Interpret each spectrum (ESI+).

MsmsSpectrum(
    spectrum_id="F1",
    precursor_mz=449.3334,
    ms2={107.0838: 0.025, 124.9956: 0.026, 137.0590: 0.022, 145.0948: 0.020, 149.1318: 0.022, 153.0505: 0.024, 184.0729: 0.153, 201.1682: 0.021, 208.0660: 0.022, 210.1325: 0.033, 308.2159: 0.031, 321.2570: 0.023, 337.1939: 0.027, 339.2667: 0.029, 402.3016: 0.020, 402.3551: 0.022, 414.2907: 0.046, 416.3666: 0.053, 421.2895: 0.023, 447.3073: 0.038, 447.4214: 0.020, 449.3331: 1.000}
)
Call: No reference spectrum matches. Formula: undetermined. Fragments with one fitting formula: 149.1318 C11H17+. It comes off at 435 s.

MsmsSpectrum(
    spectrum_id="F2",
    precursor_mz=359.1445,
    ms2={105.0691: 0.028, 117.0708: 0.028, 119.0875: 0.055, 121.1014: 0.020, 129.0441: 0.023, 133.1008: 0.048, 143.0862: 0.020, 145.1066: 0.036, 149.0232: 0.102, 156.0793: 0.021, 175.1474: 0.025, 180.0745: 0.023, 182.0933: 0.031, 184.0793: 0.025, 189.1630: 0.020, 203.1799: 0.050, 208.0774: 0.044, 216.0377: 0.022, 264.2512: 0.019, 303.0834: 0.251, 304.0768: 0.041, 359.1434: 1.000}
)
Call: Tentative composition C18H24NaO6+. It comes off at 413 s.
Peak assignments: 105.0691: C8H9+ | 121.1014: C9H13+ | 133.1008: C10H13+ | 149.0232: C8H5O3+ | 175.1474: C13H19+ (C5H5NaO6 lost) | 182.0933: C10H14O3+• | 189.1630: C14H21+ (C4H3NaO6 lost) | 303.0834: C14H16NaO6+ (C4H8 lost) | 359.1434: C18H24NaO6+ precursor
Possible structures for C18H24O6 [M+Na]+ (probability): Butylphthalyl butylglycolate, CCCCOC(=O)COC(=O)c1ccccc1C(=O)OCCCC, p=0.18 | not listed, p=0.82

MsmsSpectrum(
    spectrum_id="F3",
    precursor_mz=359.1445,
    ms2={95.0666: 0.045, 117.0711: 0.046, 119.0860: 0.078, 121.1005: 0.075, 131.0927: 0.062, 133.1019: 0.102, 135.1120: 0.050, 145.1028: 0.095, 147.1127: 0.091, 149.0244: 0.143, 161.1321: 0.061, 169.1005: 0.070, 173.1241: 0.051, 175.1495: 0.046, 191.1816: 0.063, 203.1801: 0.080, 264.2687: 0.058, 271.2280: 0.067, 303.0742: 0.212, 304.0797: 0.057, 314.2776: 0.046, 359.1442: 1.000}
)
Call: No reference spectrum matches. Formula: undetermined. Fragments with one fitting formula: 169.1005 C13H13+, 161.1321 C12H17+, 135.1120 C5H15N2O2+, 121.1005 C9H13+, 119.0860 C9H11+. It comes off at 500 s.

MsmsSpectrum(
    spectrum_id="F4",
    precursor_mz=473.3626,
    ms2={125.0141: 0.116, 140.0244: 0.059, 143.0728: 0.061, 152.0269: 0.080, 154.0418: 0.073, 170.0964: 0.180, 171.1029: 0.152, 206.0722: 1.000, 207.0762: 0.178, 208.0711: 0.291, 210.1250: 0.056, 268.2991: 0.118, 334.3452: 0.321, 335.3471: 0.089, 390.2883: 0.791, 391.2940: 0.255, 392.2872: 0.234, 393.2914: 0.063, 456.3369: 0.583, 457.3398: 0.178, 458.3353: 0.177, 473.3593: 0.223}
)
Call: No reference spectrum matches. Formula: undetermined. Precursor loses NH3 to 456.3369. Fragments with one fitting formula: 170.0964 C12H12N+. It comes off at 444 s.

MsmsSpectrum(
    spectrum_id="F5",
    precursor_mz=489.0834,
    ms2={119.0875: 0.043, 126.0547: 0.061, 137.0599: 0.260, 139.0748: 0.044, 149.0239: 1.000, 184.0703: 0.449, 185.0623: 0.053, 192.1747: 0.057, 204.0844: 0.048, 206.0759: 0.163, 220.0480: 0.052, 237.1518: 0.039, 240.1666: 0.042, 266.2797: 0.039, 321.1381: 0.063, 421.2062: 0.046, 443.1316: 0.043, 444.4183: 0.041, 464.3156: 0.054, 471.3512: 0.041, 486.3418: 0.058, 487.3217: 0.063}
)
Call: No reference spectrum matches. Formula: undetermined. Fragments with one fitting formula: 137.0599 C8H9O2+, 126.0547 C6H8NO2+. It comes off at 454 s.

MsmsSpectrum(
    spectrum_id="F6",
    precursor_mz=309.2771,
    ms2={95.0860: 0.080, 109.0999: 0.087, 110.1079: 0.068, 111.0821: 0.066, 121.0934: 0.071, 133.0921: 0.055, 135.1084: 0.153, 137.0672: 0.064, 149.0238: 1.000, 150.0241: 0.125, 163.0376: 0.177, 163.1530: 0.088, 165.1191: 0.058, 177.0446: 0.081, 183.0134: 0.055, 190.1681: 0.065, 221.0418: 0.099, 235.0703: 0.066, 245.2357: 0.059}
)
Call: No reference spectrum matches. Formula: undetermined. Fragments with one fitting formula: 109.0999 C8H13+, 95.0860 C7H11+. It comes off at 810 s.

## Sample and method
Source given for the study: animalia
Instrument: maXis
Preparation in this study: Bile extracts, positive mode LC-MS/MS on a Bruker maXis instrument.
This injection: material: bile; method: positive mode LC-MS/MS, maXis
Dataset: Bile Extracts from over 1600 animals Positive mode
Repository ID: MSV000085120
